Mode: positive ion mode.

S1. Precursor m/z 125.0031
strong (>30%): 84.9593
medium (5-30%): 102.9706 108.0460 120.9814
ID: Likely inorganic or metal-containing ion. Retention 1.5 min.

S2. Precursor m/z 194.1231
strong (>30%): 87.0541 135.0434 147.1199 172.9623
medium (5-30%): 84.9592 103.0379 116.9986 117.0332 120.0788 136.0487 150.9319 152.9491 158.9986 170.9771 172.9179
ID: Small ions: 87.0541 C3H7N2O+. Retention 1.7 min.

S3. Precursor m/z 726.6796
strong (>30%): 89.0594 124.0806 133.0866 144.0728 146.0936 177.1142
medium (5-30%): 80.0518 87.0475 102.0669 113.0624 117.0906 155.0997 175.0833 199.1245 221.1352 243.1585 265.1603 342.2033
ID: Small ions: 133.0866 C6H13O3+, 89.0594 C4H9O2+. Possible markers: 133.0866 (polyethylene glycol unit), 89.0594 (polyethylene glycol unit). Retention 4.2 min.

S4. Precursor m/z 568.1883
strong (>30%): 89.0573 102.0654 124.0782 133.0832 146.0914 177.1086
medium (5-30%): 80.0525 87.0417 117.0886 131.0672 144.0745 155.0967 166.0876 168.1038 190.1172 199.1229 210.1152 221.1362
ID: Small ions: 166.0876 C9H12NO2+, 146.0914 C5H12N3O2+, 102.0654 C3H8N3O+. Retention 4.4 min.

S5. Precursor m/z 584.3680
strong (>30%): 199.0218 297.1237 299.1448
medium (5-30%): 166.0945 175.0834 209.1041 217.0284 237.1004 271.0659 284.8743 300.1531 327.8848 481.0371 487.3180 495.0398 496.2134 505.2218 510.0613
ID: Not annotated. Retention 4.7 min.

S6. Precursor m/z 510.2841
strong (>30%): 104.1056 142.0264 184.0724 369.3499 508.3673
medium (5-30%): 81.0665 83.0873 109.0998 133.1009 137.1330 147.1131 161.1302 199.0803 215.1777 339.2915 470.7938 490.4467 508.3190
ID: Small ions: 137.1330 C10H17+, 133.1009 C10H13+. Retention 6.9 min.

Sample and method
Source: Homo sapiens
Acquired on: impact
Extract: ethanol-water (9:1)
Method: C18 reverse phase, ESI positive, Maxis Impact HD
Material: feces
Time: day 0
Clinical group: healthy
Title: Malawi Legume Study
Keywords: Stool, metabolomics
